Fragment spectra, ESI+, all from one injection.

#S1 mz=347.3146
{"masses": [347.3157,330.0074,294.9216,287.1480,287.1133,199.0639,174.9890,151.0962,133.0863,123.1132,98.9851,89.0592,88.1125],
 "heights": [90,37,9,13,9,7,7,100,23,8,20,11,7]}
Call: Tentatively 2-[2-(2-tetradecoxyethoxy)ethoxy]ethanol, CCCCCCCCCCCCCCOCCOCCOCCO or a related isomer (C20H42O4, [M+H]+). Class: Organooxygen compounds. A better scan would help confirm this. Estimated probability 0.61. RT 2.7 min.
Possible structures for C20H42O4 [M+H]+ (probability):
  2-[2-(2-tetradecoxyethoxy)ethoxy]ethanol, CCCCCCCCCCCCCCOCCOCCOCCO: 0.61
  2-[2-(2-tetradecan-2-yloxyethoxy)ethoxy]ethanol, CCCCCCCCCCCCC(C)OCCOCCOCCO: 0.03
  none of these: 0.36
Peaks:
  151.0962 C6H15O4+
  347.3157 precursor

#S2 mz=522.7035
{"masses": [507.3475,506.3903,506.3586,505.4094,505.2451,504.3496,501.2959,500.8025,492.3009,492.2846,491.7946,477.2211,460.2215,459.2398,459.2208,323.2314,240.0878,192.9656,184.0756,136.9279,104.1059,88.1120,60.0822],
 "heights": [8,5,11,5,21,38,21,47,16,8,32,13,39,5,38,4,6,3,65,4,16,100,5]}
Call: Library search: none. Formula: undetermined. By mass alone: 104.1059 C5H14NO+, 88.1120 C5H14N+. Commonly read as 104.1059 (choline), though other structures fit. RT 2.4 min.

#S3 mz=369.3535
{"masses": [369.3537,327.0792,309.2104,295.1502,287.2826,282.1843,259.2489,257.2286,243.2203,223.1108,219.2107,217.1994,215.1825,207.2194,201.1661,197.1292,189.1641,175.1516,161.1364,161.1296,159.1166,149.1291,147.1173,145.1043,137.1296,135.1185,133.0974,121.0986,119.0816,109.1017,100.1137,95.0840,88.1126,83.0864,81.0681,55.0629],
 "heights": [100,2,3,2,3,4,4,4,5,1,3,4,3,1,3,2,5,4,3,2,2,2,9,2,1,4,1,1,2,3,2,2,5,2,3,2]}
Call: Composition C27H45+; not identified further. RT 2.9 min.

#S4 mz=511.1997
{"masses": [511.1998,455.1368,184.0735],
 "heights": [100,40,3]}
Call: Likely formula C23H38O7P2 ([M+Na]+, ion C23H38NaO7P2+). Another ion of the same compound would help confirm this. Estimated probability 0.71. RT 2.1 min.
Peaks:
  455.1368 C19H30NaO7P2+ (C4H8 lost)
  511.1998 precursor

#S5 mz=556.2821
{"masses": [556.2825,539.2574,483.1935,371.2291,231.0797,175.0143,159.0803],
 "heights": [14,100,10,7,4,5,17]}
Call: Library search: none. Candidate ion formulas, none certain: C31H37F3N3O3+ (score 0.13, explains 94%); C31H39N3NaO5+ (score 0.09, explains 94%). Losses from the precursor: NH3 to 539.2574. RT 2.9 min.

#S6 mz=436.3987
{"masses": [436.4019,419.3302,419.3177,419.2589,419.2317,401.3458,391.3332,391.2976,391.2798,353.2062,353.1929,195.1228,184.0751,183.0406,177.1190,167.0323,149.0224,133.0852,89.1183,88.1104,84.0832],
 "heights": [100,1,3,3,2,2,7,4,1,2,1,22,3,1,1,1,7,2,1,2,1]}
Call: Best ion formula, uncertain: C24H54NO5+. A better scan would help confirm this. RT 2.6 min.

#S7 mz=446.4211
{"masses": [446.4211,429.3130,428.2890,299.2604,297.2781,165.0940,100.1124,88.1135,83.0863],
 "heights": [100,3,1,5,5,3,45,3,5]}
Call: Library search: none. Candidate ion formulas, none certain: C26H56NO4+ (score 0.46, explains 55%). By mass alone: 100.1124 C6H14N+, 88.1135 C5H14N+, 83.0863 C6H11+. RT 2.7 min.

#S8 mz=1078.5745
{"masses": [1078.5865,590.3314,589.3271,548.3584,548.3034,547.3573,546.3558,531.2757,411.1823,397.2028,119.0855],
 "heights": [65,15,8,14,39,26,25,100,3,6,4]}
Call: Best ion formula, uncertain: C66H80NO12+. Another ion of the same compound would help confirm this. Some main peaks are unassigned, so the spectrum may be mixed. RT 2.2 min.

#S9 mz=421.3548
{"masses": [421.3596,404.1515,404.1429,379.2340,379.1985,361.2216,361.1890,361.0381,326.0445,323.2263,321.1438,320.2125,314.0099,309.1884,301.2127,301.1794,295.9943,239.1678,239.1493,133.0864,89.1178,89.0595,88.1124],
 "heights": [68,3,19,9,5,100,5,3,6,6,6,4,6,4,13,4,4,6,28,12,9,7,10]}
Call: Composition C23H49O6+; not identified further. A better scan would help confirm this. RT 2.1 min.

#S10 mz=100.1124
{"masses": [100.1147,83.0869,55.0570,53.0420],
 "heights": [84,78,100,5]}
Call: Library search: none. Formula: undetermined. Losses from the precursor: NH3 to 83.0869. By mass alone: 83.0869 C6H11+. RT 2.9 min.

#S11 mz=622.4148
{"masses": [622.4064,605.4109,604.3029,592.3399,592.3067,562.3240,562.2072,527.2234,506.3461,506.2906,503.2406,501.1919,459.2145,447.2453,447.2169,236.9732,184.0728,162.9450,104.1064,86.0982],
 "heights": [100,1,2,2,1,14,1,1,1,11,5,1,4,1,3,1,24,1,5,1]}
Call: Best ion formula, uncertain: C31H61NO9P+. Estimated probability 0.64. RT 2.5 min.
Peaks:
  104.1064 C5H14NO+
  184.0728 C5H15NO4P+
  506.2906 C24H45NO8P+
  622.4064 precursor

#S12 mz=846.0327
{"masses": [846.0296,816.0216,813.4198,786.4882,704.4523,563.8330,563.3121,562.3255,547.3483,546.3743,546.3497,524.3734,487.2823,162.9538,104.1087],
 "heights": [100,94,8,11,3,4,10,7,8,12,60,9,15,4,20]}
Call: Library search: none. Formula: undetermined. Losses from the precursor: CH2O to 816.0216. By mass alone: 104.1087 C5H14NO+. Commonly read as 104.1087 (choline), though other structures fit. RT 2.3 min.

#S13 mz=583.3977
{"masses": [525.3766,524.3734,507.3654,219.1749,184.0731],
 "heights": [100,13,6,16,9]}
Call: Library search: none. Candidate ion formulas, none certain: C31H55N2O8+ (score 0.08, explains 100%). RT 2.4 min.

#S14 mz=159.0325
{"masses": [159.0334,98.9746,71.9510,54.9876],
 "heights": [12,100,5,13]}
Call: Likely inorganic or metal-containing ion. Estimated probability 0.80. RT 2.9 min.

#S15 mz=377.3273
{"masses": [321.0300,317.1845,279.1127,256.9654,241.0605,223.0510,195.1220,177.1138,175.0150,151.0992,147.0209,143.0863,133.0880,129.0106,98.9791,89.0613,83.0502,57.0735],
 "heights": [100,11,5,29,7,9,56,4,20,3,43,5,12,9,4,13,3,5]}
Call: Best ion formula, uncertain: C21H45O5+. RT 2.1 min.

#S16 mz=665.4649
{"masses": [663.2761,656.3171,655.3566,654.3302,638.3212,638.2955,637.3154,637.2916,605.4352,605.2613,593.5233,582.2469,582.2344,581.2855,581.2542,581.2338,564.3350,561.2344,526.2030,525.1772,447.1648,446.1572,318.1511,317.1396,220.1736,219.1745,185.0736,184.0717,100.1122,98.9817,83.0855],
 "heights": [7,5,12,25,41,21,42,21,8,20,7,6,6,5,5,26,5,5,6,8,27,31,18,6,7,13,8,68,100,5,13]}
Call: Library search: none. Formula: undetermined. By mass alone: 100.1122 C6H14N+, 83.0855 C6H11+. RT 2.5 min.

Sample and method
Organism: Rattus norvegicus
Method: RP LC-QTOF
Material: plasma
Treatment: 8 weeks exercise training
Sex: Female
Strain: low responder to training (LRT)
Time: 106 week of age
Study: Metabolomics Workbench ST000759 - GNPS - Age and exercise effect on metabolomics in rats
